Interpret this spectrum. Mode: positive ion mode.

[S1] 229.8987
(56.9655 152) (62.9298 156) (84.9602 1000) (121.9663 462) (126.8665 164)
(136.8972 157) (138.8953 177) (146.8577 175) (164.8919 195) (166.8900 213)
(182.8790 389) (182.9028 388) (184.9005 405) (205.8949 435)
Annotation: Likely inorganic or metal-containing ion. Retention time: 114 s.

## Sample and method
Acquired on: Q Exactive Plus
Sample metadata: method: C8 reverse phase, positive mode ddMS2, Q Exactive Plus; run type: standard
Title: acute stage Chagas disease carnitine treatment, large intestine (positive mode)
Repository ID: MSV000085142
